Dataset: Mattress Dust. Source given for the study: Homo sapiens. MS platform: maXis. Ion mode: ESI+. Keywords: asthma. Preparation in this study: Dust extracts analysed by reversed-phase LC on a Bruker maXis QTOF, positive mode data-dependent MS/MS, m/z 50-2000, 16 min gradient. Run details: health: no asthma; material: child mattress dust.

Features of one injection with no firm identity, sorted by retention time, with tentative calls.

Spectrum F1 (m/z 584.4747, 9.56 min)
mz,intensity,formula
89.0612,4,
97.1006,4,C7H13+
109.1040,3,
111.1192,6,
117.0898,3,
127.1477,11,C9H19+
133.0852,100,C6H13O3+
134.0903,7,
141.1647,4,C10H21+
155.1813,4,
161.1145,5,
175.0928,6,
177.1114,79,C8H17O4+
178.1146,7,
195.1237,8,C8H19O5+
197.2259,21,C14H29+
221.1374,16,C10H21O5+
239.1463,6,C10H23O6+
241.2514,9,C16H33O+
255.2299,4,C16H31O2+
265.1668,8,
283.1712,8,
283.2579,8,
285.2776,15,C18H37O2+
286.2799,9,
297.2762,6,C19H37O2+
327.1988,7,C14H31O8+
329.3028,13,
330.3103,3,
371.2293,19,C16H35O9+
372.2284,6,
423.3535,5,
523.4207,6,C28H59O8+ (C2H7NO lost)
567.4389,25,
568.4491,13,
584.4772,12,C30H66NO9+ (precursor)
Interpretation: [M+NH4]+ of C30H62O9; a weak lead is CCCCCCCCCCCCCCOCCOCCOCCOCCOCCOCCOCCOCCO or something close to it. Confidence 0.52.
Candidates for C30H62O9 [M+NH4]+, with the chance of each: 0.52 CCCCCCCCCCCCCCOCCOCCOCCOCCOCCOCCOCCOCCO; 0.48 other

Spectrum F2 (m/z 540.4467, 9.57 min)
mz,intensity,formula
111.1136,4,
117.0895,6,C6H13O2+
133.0859,100,
134.0901,17,
141.1648,5,C10H21+
151.0979,6,C6H15O4+
155.1780,5,C11H23+
175.0969,7,C8H15O4+
177.1117,74,
178.1162,6,
187.1322,31,C10H19O3+
188.1366,5,
195.1206,9,C8H19O5+
197.2269,16,C14H29+
198.2265,8,
199.1255,4,
213.1461,8,C12H21O3+
221.1376,15,
239.1493,12,C10H23O6+
265.1641,6,C12H25O6+
283.1753,10,C12H27O7+
283.2651,8,C18H35O2+
285.2762,21,C18H37O2+
286.2778,7,
311.2942,33,
312.2942,6,
327.2014,53,C14H31O8+
328.2027,8,
329.3068,15,
330.3044,6,
391.3492,5,
479.3930,5,C26H55O7+ (C2H7NO lost)
523.4186,26,C28H59O8+ (NH3 lost)
524.4180,11,C27H58NO8+ (CH4 lost)
525.4255,7,
540.4500,9,C28H62NO8+ (precursor)
Interpretation: Ion C28H62NO8+, likely [M+NH4]+ of C28H58O8; structure open. Likely class: Organooxygen compounds. This scan alone may not settle the call. Confidence 0.85.
Candidates for C28H58O8 [M+NH4]+, with the chance of each: 0.36 CCCCCCCCCCCCCCOCCOCCOCCOCCOCCOCCOCCO; 0.64 other

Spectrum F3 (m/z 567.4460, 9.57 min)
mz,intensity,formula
125.0945,3,
133.0867,5,C6H13O3+
213.1102,2,
215.1270,73,C11H19O4+
216.1324,7,
311.2934,100,C20H39O2+
312.2958,10,
Interpretation: Ion C30H63O9+, likely [M+H]+ of C30H62O9; structure open. This scan alone may not settle the call. Confidence 0.77.
Candidates for C30H62O9 [M+H]+, with the chance of each: 0.35 CCCCCCCCCCCCCCOCCOCCOCCOCCOCCOCCOCCOCCO; 0.65 other

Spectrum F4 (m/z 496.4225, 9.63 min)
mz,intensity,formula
111.1161,6,C8H15+
127.1470,10,C9H19+
131.0704,6,C6H11O3+
133.0858,100,
134.0911,9,
141.1680,5,
155.1797,9,C11H23+
177.1118,72,
178.1151,6,
195.1235,22,C8H19O5+
197.2236,13,
221.1386,7,
239.1487,21,C10H23O6+
240.1517,6,
241.2504,10,C16H33O+
283.1747,55,C12H27O7+
284.1820,15,
285.2810,13,
329.3036,10,
479.3960,28,C26H55O7+ (NH3 lost)
480.4041,8,
Interpretation: Ion C26H58NO7+, likely [M+NH4]+ of C26H54O7; structure open. Likely class: Organooxygen compounds. This scan alone may not settle the call. Confidence 0.82.
Candidates for C26H54O7 [M+NH4]+, with the chance of each: 0.42 3,6,9,12,15,18-Hexaoxadotriacontan-1-ol, CCCCCCCCCCCCCCOCCOCCOCCOCCOCCOCCO; 0.58 other

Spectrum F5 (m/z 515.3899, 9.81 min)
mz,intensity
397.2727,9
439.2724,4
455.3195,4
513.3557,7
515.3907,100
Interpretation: Best ion formula, uncertain: C27H56NaO7+. This ion alone may not settle the call.

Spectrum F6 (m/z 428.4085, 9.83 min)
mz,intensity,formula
311.2925,2,
339.3252,100,C22H43O2+ (C4H11NO lost)
340.3271,23,
341.3290,5,
428.4072,12,C26H54NO3+ (precursor)
Interpretation: Ion C26H54NO3+, likely [M]+ of C26H54NO3; structure open. Confidence 0.81.
Candidates for C26H54NO3 [M]+, with the chance of each: 0.17 CCCCCCCCCCCCCCCCCCCC(=O)OCC[N+](C)(C)CCO (in silico); 0.83 other

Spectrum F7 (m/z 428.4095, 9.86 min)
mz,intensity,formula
339.3258,100,C22H43O2+ (C4H11NO lost)
340.3282,20,
341.3331,4,
428.4083,10,C26H54NO3+ (precursor)
Interpretation: Ion C26H54NO3+, likely [M]+ of C26H54NO3; structure open. Confidence 0.81.
Candidates for C26H54NO3 [M]+, with the chance of each: 0.17 CCCCCCCCCCCCCCCCCCCC(=O)OCC[N+](C)(C)CCO (in silico); 0.83 other

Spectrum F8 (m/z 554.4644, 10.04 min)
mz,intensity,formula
109.0994,4,C8H13+
133.0851,27,
135.1217,3,
141.1632,4,
155.1787,5,C11H23+
169.1952,3,
177.1107,23,
178.1125,5,
195.1178,4,
199.1317,73,C11H19O3+
200.1358,6,
221.1374,4,
255.2665,3,
283.1749,4,C12H27O7+
299.2926,6,C19H39O2+
311.2929,100,
312.2972,20,
313.3021,3,
327.2004,15,C14H31O8+
328.2029,3,
343.3163,5,
493.4083,3,
537.4354,6,C29H61O8+ (NH3 lost)
539.4439,3,
Interpretation: Ion C29H64NO8+, likely [M+NH4]+ of C29H60O8; structure open. Likely class: Organooxygen compounds. This scan alone may not settle the call. Confidence 0.90.
Candidates for C29H60O8 [M+NH4]+, with the chance of each: 0.49 CCCCCCCCCCCCCCCOCCOCCOCCOCCOCCOCCOCCO; 0.51 other

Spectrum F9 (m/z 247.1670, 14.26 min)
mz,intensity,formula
107.0595,9,C6H7N2+
124.0874,100,C6H10N3+
125.0899,12,
148.0869,35,C8H10N3+ (C4H9N3 lost)
149.0883,5,
165.1124,14,C8H13N4+ (C4H6N2 lost)
166.1154,2,
189.1124,5,C10H13N4+ (C2H6N2 lost)
206.1412,4,
Interpretation: Best ion formula, uncertain: C12H19N6+. Confidence 0.74.
